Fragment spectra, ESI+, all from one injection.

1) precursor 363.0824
mass=86.0972, height=12.33
mass=122.0604, height=18.33 C7H8NO+
mass=136.0395, height=28.74 C7H6NO2+
mass=164.0342, height=36.45 C8H6NO3+
mass=168.0656, height=12.99 C8H10NO3+
mass=198.0921, height=16.81 C13H12NO+
mass=315.1341, height=51.76
mass=327.0618, height=24.68 C16H11N2O6+ (2 H2O lost)
mass=345.0722, height=67.33 C16H13N2O7+ (H2O lost)
mass=363.0821, height=100.00 precursor
-> Best ion formula, uncertain: C16H15N2O8+. (p = 0.65). Observed at 44 s.

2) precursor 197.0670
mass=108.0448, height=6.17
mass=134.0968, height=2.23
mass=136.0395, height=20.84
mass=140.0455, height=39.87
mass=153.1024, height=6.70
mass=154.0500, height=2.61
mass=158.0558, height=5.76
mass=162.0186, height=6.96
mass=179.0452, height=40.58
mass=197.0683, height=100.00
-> The ion is C7H9N4O3+. Observed at 45 s.

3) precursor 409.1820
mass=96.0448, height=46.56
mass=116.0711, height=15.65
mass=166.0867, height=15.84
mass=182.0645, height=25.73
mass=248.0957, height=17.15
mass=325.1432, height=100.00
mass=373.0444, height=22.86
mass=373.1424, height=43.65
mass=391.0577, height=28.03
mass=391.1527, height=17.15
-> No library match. No confident formula. By mass alone: 166.0867 C9H12NO2+, 116.0711 C5H10NO2+, 96.0448 C5H6NO+. Observed at 45 s.

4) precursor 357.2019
mass=86.0970, height=17.08 C5H12N+
mass=150.0916, height=26.95 C9H12NO+
mass=164.1072, height=49.00 C10H14NO+
mass=196.1334, height=25.46 C11H18NO2+
mass=198.1125, height=14.23 C10H16NO3+
mass=212.1286, height=15.66 C11H18NO3+
mass=263.1755, height=17.05 C15H23N2O2+ (C2H6O4 lost)
mass=309.1806, height=100.00 C16H25N2O4+ (CH4O2 lost)
mass=339.1926, height=19.95 C17H27N2O5+ (H2O lost)
mass=357.2037, height=25.73 precursor
-> Best ion formula, uncertain: C17H29N2O6+. (p = 0.53). Observed at 46 s.

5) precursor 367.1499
mass=144.0809, height=100.00 C10H10N+
mass=156.0810, height=40.28 C11H10N+
mass=188.0706, height=72.85 C11H10NO2+
mass=202.0863, height=24.90 C12H12NO2+
mass=217.0974, height=48.46 C12H13N2O2+
mass=229.0966, height=53.32
mass=230.0813, height=70.51 C13H12NO3+
mass=247.1073, height=34.28 C13H15N2O3+
mass=332.1144, height=30.25 C17H18NO6+ (H2O + NH3 lost)
mass=367.1499, height=36.87 precursor
-> [M+H]+ of C17H22N2O7; probably 1-beta-D-Glucopyranosyl-L-tryptophan, NC(Cc1cn(C2OC(CO)C(O)C(O)C2O)c2ccccc12)C(=O)O or a near isomer. (p = 0.74). Observed at 55 s.
Chance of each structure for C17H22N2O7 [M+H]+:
  Tryptophan 2-C-mannoside, NC(Cc1c(C2OC(CO)C(O)C(O)C2O)[nH]c2ccccc12)C(=O)O (0.30)
  O=C(O)C1Cc2c([nH]c3ccccc23)C(C(O)C(O)C(O)C(O)CO)N1 (0.12)
  1-beta-D-Glucopyranosyl-L-tryptophan, NC(Cc1cn(C2OC(CO)C(O)C(O)C2O)c2ccccc12)C(=O)O (0.10)
  something else (0.48)

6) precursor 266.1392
mass=53.0254, height=2.62
mass=84.0814, height=5.81 C5H10N+
mass=154.0506, height=3.93
mass=163.0388, height=19.27 C9H7O3+
mass=192.0654, height=5.66 C10H10NO3+ (C4H10O lost)
mass=207.0655, height=100.00 C11H11O4+ (C3H9N lost)
mass=224.0006, height=4.60
mass=258.8762, height=3.78
mass=266.1385, height=7.86 precursor
-> Best ion formula, uncertain: C14H20NO4+. A better scan would help confirm this. (p = 0.70). Observed at 56 s.

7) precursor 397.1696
mass=179.9709, height=4.75
mass=181.0581, height=5.61
mass=209.0526, height=11.16 C4H9N4O6+
mass=227.0639, height=8.00 C7H12N2NaO5+
mass=294.1423, height=15.97 C12H21N3NaO4+
mass=308.9393, height=4.68
mass=340.1478, height=7.37 C13H23N3NaO6+ (C2H3NO lost)
mass=348.2365, height=4.19
mass=379.1629, height=4.81
mass=397.1695, height=100.00 precursor
-> Best ion formula, uncertain: C15H26N4NaO7+. (p = 0.72). Observed at 64 s.

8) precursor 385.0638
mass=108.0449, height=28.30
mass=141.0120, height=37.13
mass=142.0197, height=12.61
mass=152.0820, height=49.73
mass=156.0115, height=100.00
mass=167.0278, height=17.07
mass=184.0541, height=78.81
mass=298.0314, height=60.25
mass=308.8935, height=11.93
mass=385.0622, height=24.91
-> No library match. Candidate ion formulas, none certain: C14H17N4O5S2+ (77% of fragment height). By mass alone: 152.0820 C7H10N3O+, 108.0449 C6H6NO+. Observed at 65 s.

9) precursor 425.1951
mass=81.0342, height=15.05 C5H5O+
mass=86.0971, height=35.23 C5H12N+
mass=104.0533, height=22.95 C4H10NS+
mass=164.1074, height=32.89 C10H14NO+
mass=182.0638, height=21.61 C9H12NOS+
mass=230.1388, height=15.62 C11H20NO4+
mass=263.1420, height=18.19 C11H23N2O3S+
mass=341.1530, height=100.00 C16H25N2O4S+ (CH8O4 lost)
mass=371.1628, height=30.25
mass=389.1723, height=52.29
-> Best ion formula, uncertain: C17H33N2O8S+. (p = 0.57). Observed at 73 s.

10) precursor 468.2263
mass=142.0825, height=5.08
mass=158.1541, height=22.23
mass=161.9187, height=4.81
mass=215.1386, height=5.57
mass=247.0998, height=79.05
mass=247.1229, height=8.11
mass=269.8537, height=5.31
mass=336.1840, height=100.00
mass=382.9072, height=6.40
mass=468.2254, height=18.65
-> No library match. No confident formula. Mass differences fit C5H8O4 to 336.1840. By mass alone: 158.1541 C9H20NO+. Observed at 74 s.

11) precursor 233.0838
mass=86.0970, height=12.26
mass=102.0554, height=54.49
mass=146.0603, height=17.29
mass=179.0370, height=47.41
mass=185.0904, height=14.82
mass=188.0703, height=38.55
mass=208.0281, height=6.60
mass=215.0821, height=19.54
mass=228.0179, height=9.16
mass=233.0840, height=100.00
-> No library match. No confident formula. Observed at 87 s.

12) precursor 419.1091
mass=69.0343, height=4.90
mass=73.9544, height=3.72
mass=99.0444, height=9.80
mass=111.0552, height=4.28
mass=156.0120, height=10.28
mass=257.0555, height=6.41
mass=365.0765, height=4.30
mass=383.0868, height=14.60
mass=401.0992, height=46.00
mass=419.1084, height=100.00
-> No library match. Candidate ion formulas, none certain: C19H18F2N4O3P+ (71% of fragment height). Mass differences fit H2O to 401.0992. By mass alone: 111.0552 C5H7N2O+, 99.0444 C5H7O2+. Observed at 94 s.

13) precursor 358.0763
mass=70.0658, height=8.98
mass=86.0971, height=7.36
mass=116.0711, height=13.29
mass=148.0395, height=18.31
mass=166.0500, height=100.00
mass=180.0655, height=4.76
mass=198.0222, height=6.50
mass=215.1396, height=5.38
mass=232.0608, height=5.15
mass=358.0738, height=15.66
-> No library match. Candidate ion formulas, none certain: C14H16NO10+ (64% of fragment height). Assuming C14H16NO10+: main product ions: 232.0608 C12H10NO4+, 180.0655 C9H10NO3+, 166.0500 C8H8NO3+, 148.0395 C8H6NO2+, 116.0711 C5H10NO2+, 70.0658 C4H8N+. Observed at 109 s.

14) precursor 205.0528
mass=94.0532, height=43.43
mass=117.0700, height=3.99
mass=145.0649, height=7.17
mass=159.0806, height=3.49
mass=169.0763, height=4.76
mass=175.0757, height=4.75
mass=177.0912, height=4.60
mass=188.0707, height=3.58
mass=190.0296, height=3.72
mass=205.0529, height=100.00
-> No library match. Candidate ion formulas, none certain: C11H10ClN2+ (41% of fragment height). The first would be C11H9ClN2 as [M+H]+. Assuming C11H10ClN2+: fragment formulas: 169.0763 C11H9N2+, 117.0700 C9H9+. Mass differences fit HCl to 169.0763. Observed at 115 s.

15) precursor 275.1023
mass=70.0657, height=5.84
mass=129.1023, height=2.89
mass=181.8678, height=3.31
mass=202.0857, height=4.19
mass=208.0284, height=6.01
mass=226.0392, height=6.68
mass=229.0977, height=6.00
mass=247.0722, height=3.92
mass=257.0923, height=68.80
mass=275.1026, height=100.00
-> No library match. Candidate ion formulas, none certain: C14H15N2O4+ (52% of fragment height). The first would be C14H14N2O4 as [M+H]+. Assuming C14H15N2O4+: fragment formulas: 257.0923 C14H13N2O3+, 247.0722 C12H11N2O4+, 229.0977 C13H13N2O2+, 70.0657 C4H8N+. Mass differences fit H2O to 257.0923. Observed at 118 s.

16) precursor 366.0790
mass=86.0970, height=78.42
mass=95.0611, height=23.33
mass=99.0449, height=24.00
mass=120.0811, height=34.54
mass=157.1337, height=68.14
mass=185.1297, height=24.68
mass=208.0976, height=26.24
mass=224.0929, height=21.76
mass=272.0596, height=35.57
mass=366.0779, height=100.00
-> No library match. Candidate ion formulas, none certain: C12H20N3O6S2+ (77% of fragment height). By mass alone: 157.1337 C8H17N2O+, 120.0811 C8H10N+, 95.0611 C5H7N2+, 86.0970 C5H12N+. Commonly read as 120.0811 (phenylalanine immonium), 86.0970 (leucine or isoleucine immonium), though other structures fit. Observed at 123 s.

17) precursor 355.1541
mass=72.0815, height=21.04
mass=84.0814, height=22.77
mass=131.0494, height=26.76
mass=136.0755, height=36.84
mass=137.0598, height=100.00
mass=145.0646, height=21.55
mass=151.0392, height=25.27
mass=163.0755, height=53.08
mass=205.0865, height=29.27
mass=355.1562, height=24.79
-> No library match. No confident formula. By mass alone: 84.0814 C5H10N+. Commonly read as 84.0814 (lysine or pipecolate immonium), though other structures fit. Observed at 126 s.

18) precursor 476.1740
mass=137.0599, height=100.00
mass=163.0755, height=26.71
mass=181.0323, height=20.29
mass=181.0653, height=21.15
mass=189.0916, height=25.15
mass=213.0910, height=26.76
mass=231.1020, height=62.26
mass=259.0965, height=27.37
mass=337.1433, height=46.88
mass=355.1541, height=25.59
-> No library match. Candidate ion formulas, none certain: C24H30NO7S+ (84% of fragment height). By mass alone: 137.0599 C8H9O2+. Observed at 131 s.

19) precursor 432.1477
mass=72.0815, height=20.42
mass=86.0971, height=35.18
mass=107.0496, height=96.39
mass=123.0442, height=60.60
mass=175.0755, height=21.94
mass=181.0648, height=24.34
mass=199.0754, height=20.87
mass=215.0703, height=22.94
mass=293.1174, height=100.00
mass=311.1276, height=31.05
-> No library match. Candidate ion formulas, none certain: C22H26NO6S+ (88% of fragment height). The first would be C22H25NO6S as [M+H]+. Assuming C22H26NO6S+: fragments: 311.1276 C19H19O4+, 293.1174 C19H17O3+, 215.0703 C13H11O3+, 199.0754 C13H11O2+, 181.0648 C13H9O+, 175.0755 C11H11O2+, 123.0442 C7H7O2+, 107.0496 C7H7O+, 86.0971 C5H12N+, 72.0815 C4H10N+. Observed at 132 s.

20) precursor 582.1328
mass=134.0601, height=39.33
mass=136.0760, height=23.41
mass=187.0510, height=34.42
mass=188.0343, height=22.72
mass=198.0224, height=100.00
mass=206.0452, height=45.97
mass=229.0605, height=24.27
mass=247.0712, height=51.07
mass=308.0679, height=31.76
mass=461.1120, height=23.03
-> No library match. No confident formula. By mass alone: 136.0760 C8H10NO+. Commonly read as 136.0760 (tyrosine immonium), though other structures fit. Observed at 134 s.

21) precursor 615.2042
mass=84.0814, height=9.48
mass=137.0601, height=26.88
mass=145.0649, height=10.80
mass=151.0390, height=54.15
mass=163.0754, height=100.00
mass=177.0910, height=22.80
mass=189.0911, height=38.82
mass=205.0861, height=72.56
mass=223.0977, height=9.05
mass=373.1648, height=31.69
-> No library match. No confident formula. By mass alone: 151.0390 C8H7O3+, 137.0601 C8H9O2+, 84.0814 C5H10N+. Observed at 137 s.

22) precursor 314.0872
mass=120.0447, height=2.39
mass=131.0341, height=4.71 C5H7O4+
mass=148.0394, height=19.25 C8H6NO2+
mass=166.0500, height=100.00 C8H8NO3+
mass=180.0656, height=6.14 C9H10NO3+
mass=236.0555, height=3.76
mass=268.0818, height=3.13
mass=314.0869, height=16.60 precursor
-> Tentatively CC(O)(CC(Nc1cc(C(=O)O)ccc1O)C(=O)O)C(=O)O or a related isomer (C13H15NO8, [M+H]+). Likely class: Carboxylic acids and derivatives. (p = 0.62). Observed at 139 s.
Chance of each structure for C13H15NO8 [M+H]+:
  CC(O)(CC(Nc1cc(C(=O)O)ccc1O)C(=O)O)C(=O)O (0.37)
  something else (0.63)

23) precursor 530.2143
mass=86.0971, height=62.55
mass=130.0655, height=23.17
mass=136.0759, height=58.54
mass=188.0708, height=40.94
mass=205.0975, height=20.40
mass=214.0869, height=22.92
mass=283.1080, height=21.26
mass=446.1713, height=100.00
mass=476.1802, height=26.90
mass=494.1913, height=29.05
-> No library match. No confident formula. By mass alone: 136.0759 C8H10NO+, 130.0655 C9H8N+, 86.0971 C5H12N+. Commonly read as 136.0759 (tyrosine immonium), 130.0655 (indole methylene), 86.0971 (leucine or isoleucine immonium), though other structures fit. Observed at 139 s.

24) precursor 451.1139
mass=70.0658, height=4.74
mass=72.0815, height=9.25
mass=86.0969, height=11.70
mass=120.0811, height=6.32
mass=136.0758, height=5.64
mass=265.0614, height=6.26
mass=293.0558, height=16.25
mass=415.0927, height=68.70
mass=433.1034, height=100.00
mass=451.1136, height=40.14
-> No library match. Candidate ion formulas, none certain: C23H19N2O8+ (78% of fragment height). The first would be C23H18N2O8 as [M+H]+. Assuming C23H19N2O8+: main product ions: 433.1034 C23H17N2O7+, 415.0927 C23H15N2O6+, 293.0558 C16H9N2O4+, 265.0614 C15H9N2O3+, 136.0758 C8H10NO+, 120.0811 C8H10N+, 70.0658 C4H8N+. Mass differences fit H2O to 433.1034, 2 H2O to 415.0927. Observed at 141 s.

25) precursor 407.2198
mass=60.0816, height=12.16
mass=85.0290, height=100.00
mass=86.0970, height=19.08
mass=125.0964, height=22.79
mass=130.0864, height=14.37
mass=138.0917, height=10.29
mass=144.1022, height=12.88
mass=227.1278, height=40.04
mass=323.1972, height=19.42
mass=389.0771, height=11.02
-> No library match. No confident formula. By mass alone: 144.1022 C7H14NO2+, 138.0917 C8H12NO+, 130.0864 C6H12NO2+, 125.0964 C8H13O+, 86.0970 C5H12N+, 85.0290 C4H5O2+. Commonly read as 86.0970 (leucine or isoleucine immonium), 85.0290 (the acylcarnitine marker), though other structures fit. Observed at 142 s.

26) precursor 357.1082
mass=321.0871, height=39.43 C18H13N2O4+ (2 H2O lost)
mass=339.0978, height=100.00 C18H15N2O5+ (H2O lost)
mass=357.1082, height=27.73 precursor
-> C18H17N2O6+; most likely C18H16N2O6 as [M+H]+. No structure assigned. (p = 0.75). Observed at 144 s.

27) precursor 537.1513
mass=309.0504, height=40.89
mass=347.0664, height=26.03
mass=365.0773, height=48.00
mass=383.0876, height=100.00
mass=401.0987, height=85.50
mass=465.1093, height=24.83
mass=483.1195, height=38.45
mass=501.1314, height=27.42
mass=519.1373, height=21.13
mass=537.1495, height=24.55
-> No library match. Candidate ion formulas, none certain: C27H25N2O10+ (76% of fragment height). Mass differences fit 2 H2O to 501.1314, 3 H2O to 483.1195. Observed at 145 s.

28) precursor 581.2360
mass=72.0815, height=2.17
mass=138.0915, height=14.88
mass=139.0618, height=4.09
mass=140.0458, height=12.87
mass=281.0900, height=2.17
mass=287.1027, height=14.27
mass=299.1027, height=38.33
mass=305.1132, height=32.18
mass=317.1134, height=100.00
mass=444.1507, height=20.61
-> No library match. No confident formula. By mass alone: 140.0458 C5H6N3O2+, 138.0915 C8H12NO+. Observed at 146 s.

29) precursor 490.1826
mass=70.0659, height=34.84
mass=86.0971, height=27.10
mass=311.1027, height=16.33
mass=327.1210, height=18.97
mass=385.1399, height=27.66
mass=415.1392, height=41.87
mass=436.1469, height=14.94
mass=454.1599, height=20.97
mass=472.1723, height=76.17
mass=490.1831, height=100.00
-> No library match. No confident formula. Mass differences fit H2O to 472.1723. Observed at 148 s.

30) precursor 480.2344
mass=86.0970, height=53.08 C5H12N+
mass=96.0449, height=18.46 C5H6NO+
mass=164.1070, height=39.01 C10H14NO+
mass=188.0709, height=27.78 C11H10NO2+
mass=210.0915, height=22.58 C14H12NO+
mass=230.1387, height=42.82 C11H20NO4+
mass=283.1071, height=18.87
mass=396.1926, height=100.00 C22H26N3O4+ (CH8O4 lost)
mass=426.2029, height=26.12 C23H28N3O5+ (3 H2O lost)
mass=444.2138, height=43.99 C23H30N3O6+ (2 H2O lost)
-> C23H34N3O8+; most likely C23H33N3O8 as [M+H]+. No structure assigned. Likely class: Carboxylic acids and derivatives. (p = 0.89). Observed at 148 s.
Chance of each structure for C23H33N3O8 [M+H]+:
  CC(C)CC(NCC(=O)C(O)C(O)C(O)CO)C(=O)NC(Cc1c[nH]c2ccccc12)C(=O)O (in silico) (0.15)
  CCC(C)C(NCC(=O)C(O)C(O)C(O)CO)C(=O)NC(Cc1c[nH]c2ccccc12)C(=O)O (in silico) (0.04)
  something else (0.81)

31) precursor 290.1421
mass=69.0706, height=8.69 C5H9+
mass=96.0814, height=3.74
mass=112.1125, height=100.00 C7H14N+
mass=124.0760, height=39.58
mass=138.0915, height=15.86
mass=179.0373, height=11.27 C9H8ClN2+
mass=244.0611, height=6.72
mass=247.1003, height=11.51 C14H16ClN2+ (C2H5N lost)
mass=272.0555, height=38.62
mass=290.1418, height=76.37 precursor
-> The ion is C16H21ClN3+. A better scan would help confirm this. (p = 0.91). Observed at 151 s.
Chance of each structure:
  Cletoquine, CC(CCCNCCO)Nc1ccnc2cc(Cl)ccc12 as [M+H-H2O]+ (0.30)
  C=CNCCCC(C)Nc1ccnc2cc(Cl)ccc12 as [M+H]+ (in silico) (0.04)
  something else (0.66)

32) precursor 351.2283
mass=84.0815, height=71.19 C5H10N+
mass=86.0969, height=13.72 C5H12N+
mass=119.0858, height=57.91 C9H11+
mass=129.1025, height=77.59 C6H13N2O+
mass=130.0865, height=22.51 C6H12NO2+
mass=147.1129, height=21.40 C6H15N2O2+
mass=159.1168, height=53.17 C12H15+
mass=315.2073, height=14.23 C19H27N2O2+ (2 H2O lost)
mass=333.2175, height=61.67 C19H29N2O3+ (H2O lost)
mass=351.2282, height=100.00 precursor
-> C19H31N2O4+; most likely C19H30N2O4 as [M+H]+. No structure assigned. (p = 0.82). Observed at 151 s.

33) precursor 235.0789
mass=83.0499, height=4.47 C5H7O+
mass=107.0861, height=4.87 C8H11+
mass=119.0860, height=4.12 C9H11+
mass=136.0761, height=5.16
mass=143.0856, height=3.73
mass=161.0421, height=41.80 C10H9S+ (C3H6O2 lost)
mass=175.1487, height=3.83
mass=189.0735, height=100.00 C12H13S+ (CH2O2 lost)
mass=207.0475, height=4.09 C11H11O2S+ (C2H4 lost)
mass=235.0790, height=98.24 precursor
-> C13H15O2S+; most likely C13H14O2S as [M+H]+. No structure assigned. (p = 0.82). Observed at 152 s.

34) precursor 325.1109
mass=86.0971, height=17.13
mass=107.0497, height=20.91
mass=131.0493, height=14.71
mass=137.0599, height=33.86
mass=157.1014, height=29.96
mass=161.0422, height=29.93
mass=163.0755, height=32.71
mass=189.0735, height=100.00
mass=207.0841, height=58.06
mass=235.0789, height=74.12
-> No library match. No confident formula. By mass alone: 157.1014 C12H13+, 107.0497 C7H7O+, 86.0971 C5H12N+. Commonly read as 86.0971 (leucine or isoleucine immonium), though other structures fit. Observed at 152 s.

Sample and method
Sample origin: Homo sapiens
Instrument: Q Exactive
Material: feces
Treatment: anti-inflammatory diet
Extract: methanol-water (1:1)
Time: visit T1
Clinical group: rheumatoid arthritis
Method: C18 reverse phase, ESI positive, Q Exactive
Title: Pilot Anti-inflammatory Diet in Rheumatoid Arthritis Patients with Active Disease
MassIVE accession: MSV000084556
